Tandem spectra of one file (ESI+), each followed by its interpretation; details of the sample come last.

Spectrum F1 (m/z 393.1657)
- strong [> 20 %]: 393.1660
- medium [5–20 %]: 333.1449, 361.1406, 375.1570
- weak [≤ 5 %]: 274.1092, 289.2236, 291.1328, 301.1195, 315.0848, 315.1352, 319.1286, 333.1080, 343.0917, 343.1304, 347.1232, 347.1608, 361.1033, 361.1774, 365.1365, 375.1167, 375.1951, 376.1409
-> Tentative composition C22H26NaO5+. This scan alone may not settle the call. Retention 3.7 min.
Annotated peaks: 301.1195 C19H18NaO2+ (C3H8O3 lost); 315.1352 C20H20NaO2+ (C2H6O3 lost); 319.1286 C19H20NaO3+ (C3H6O2 lost); 333.1080 C19H18NaO4+ (C3H8O lost); 333.1449 C20H22NaO3+ (C2H4O2 lost); 347.1232 C20H20NaO4+ (C2H6O lost); 347.1608 C21H24NaO3+ (CH2O2 lost); 361.1406 C21H22NaO4+ (CH4O lost); 393.1660 C22H26NaO5+ precursor

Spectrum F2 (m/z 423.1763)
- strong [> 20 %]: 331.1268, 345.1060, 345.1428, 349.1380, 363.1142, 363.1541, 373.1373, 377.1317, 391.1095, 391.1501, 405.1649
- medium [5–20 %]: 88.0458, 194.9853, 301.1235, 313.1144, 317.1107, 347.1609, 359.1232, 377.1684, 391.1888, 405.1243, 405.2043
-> Tentative composition C20H27N2O8+. This scan alone may not settle the call. Retention 3.8 min.
Annotated peaks: 313.1144 C14H19NO7+•; 317.1107 C16H17N2O5+ (C4H10O3 lost); 331.1268 C17H19N2O5+ (C3H8O3 lost); 345.1060 C17H17N2O6+ (C3H10O2 lost); 345.1428 C18H21N2O5+ (C2H6O3 lost); 349.1380 C17H21N2O6+ (C3H6O2 lost); 359.1232 C18H19N2O6+ (C2H8O2 lost); 363.1541 C18H23N2O6+ (C2H4O2 lost); 373.1373 C19H21N2O6+ (CH6O2 lost); 377.1317 C18H21N2O7+ (C2H6O lost); 377.1684 C19H25N2O6+ (CH2O2 lost); 391.1501 C19H23N2O7+ (CH4O lost); 405.1649 C20H25N2O7+ (H2O lost)

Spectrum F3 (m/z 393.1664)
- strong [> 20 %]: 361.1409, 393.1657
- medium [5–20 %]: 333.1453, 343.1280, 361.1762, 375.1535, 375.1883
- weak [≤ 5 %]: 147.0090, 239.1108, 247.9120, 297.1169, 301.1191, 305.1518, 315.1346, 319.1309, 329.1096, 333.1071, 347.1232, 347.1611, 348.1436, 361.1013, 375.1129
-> Mass differences fit CH2O2 to 347.1611, C2H6O to 347.1232, C2H4O2 to 333.1453. Formula: undetermined. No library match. Retention 3.9 min.

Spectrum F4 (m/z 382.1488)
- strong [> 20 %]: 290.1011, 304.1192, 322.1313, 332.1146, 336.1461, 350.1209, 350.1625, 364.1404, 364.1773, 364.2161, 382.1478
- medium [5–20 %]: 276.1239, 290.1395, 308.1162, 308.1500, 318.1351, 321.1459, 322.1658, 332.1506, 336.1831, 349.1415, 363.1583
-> Tentative composition C18H24NO8+. This ion alone may not settle the call. Retention 3.9 min.

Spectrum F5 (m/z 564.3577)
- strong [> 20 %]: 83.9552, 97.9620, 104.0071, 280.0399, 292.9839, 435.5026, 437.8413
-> Tentative composition C24H54NO13+. This scan alone may not settle the call. Retention 3.9 min.

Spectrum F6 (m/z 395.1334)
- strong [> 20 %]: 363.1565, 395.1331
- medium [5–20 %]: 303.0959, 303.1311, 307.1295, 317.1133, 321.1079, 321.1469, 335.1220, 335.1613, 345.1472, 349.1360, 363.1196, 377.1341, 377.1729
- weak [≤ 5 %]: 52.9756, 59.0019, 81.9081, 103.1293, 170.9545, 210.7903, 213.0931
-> Tentative composition C19H23O9+. This scan alone may not settle the call. Retention 4.0 min.

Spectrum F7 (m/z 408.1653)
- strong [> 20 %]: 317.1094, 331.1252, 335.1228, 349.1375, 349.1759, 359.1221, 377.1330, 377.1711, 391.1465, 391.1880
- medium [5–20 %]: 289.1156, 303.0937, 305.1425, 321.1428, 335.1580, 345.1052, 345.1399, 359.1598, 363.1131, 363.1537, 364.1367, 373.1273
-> Composition C20H26NO8+; not identified further. This scan alone may not settle the call. Some main peaks are unassigned, so the spectrum may be mixed. Retention 4.1 min.

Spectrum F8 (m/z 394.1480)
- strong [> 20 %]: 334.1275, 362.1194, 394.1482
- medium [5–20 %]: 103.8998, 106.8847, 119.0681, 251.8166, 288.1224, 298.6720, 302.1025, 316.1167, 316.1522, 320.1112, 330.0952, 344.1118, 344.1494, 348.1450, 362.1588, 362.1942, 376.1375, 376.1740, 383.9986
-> Mass differences fit H2O to 376.1375, C2H4O2 to 334.1275. Formula: undetermined. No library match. Retention 4.3 min.

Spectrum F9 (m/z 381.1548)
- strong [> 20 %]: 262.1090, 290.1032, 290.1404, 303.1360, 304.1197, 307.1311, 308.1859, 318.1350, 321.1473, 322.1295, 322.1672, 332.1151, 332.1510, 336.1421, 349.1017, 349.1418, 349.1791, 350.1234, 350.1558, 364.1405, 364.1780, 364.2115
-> Tentative composition C19H25O8+. This scan alone may not settle the call. Retention 4.3 min.

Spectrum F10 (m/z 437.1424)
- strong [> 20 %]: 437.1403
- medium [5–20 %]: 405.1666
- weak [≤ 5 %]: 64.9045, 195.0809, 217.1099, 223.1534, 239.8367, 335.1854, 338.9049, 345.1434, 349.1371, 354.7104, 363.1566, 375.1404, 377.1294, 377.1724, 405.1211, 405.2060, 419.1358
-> Tentative composition C21H25O10+. This scan alone may not settle the call. Retention 4.6 min.

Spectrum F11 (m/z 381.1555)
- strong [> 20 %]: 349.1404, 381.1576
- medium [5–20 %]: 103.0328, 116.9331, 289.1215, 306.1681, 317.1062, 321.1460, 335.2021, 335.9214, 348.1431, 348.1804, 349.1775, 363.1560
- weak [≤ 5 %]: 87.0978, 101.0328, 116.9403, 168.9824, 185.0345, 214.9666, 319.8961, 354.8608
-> Tentative composition C19H25O8+. This scan alone may not settle the call. Retention 4.6 min.

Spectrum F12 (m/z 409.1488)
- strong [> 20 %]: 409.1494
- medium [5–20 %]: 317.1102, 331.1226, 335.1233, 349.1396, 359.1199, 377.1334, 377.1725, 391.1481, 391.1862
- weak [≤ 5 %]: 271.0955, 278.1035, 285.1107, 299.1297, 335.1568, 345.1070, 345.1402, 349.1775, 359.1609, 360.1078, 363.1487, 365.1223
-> Composition C20H25O9+; not identified further. This scan alone may not settle the call. Retention 4.6 min.

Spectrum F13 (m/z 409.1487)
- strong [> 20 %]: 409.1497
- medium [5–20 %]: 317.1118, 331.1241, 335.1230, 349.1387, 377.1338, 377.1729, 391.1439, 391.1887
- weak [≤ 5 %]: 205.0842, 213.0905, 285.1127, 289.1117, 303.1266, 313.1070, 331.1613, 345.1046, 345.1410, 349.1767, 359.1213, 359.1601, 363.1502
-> Composition C20H25O9+; not identified further. This scan alone may not settle the call. Retention 4.7 min.

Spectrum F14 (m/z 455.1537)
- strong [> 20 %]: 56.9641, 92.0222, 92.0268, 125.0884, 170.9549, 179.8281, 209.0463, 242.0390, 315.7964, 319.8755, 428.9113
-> Tentative composition C21H27O11+. This scan alone may not settle the call. Retention 4.8 min.

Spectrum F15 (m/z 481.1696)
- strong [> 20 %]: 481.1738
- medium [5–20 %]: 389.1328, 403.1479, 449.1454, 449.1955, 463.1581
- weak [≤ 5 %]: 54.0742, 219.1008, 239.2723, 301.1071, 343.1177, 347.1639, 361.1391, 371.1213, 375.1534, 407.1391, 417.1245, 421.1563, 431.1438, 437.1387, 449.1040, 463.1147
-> Mass differences fit H2O to 463.1581, C6H12O6 to 301.1071. Formula: undetermined. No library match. Retention 4.8 min.

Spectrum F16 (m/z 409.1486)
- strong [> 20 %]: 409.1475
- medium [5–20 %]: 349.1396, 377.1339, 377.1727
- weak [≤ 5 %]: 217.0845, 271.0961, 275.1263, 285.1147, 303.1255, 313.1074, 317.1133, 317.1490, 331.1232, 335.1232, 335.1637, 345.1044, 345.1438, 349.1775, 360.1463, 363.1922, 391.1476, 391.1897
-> Composition C20H25O9+; not identified further. This scan alone may not settle the call. Retention 4.8 min.

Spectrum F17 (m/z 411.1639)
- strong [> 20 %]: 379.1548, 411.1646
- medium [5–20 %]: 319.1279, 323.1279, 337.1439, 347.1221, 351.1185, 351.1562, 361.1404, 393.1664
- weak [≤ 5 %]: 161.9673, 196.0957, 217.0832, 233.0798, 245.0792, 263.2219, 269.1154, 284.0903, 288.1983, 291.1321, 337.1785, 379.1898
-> Composition C20H27O9+; not identified further. This scan alone may not settle the call. Retention 4.9 min.

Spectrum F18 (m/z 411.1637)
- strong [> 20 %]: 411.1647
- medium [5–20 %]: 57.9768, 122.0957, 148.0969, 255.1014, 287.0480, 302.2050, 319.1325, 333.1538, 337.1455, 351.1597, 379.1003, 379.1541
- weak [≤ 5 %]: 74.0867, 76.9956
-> Composition C20H27O9+; not identified further. This scan alone may not settle the call. Retention 4.9 min.

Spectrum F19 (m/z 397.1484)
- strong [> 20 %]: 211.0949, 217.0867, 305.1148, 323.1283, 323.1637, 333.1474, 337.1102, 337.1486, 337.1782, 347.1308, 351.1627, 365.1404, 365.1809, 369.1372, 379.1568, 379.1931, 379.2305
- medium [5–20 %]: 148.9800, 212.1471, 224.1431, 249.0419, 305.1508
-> Composition C19H25O9+; not identified further. This scan alone may not settle the call. Retention 5.0 min.

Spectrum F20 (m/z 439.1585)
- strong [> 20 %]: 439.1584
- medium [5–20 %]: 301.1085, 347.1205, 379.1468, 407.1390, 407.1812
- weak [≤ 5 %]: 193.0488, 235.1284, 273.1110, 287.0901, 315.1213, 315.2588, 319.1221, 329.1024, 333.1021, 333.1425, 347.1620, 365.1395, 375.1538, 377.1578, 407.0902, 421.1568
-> Tentative composition C21H27O10+. This ion alone may not settle the call. Retention 5.1 min.

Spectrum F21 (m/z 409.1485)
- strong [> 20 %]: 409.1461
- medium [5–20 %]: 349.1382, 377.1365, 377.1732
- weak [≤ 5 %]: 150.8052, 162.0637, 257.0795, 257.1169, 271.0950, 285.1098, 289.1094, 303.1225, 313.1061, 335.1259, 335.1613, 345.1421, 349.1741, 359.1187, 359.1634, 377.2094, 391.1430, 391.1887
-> Composition C20H25O9+; not identified further. This scan alone may not settle the call. Retention 5.1 min.

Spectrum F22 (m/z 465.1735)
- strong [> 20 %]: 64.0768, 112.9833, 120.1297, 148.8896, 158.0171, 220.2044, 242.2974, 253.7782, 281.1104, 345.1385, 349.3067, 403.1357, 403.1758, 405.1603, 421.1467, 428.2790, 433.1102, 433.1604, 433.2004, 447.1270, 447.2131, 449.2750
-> Composition C23H29O10+; not identified further. This scan alone may not settle the call. Retention 5.1 min.

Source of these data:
Source given for the study: environmental samples
Acquired on: Q Exactive
Study design: Deep (>500 m) Pacific Ocean seawater samples from several sites were analysed for refractory dissolved organic matter by untargeted mass spectrometry. The design is descriptive across sampling sites, with blanks and standards as controls.
Setting: Station M, Pacific, deep water (>500 m)
Material: deep seawater dissolved organic matter
Dataset: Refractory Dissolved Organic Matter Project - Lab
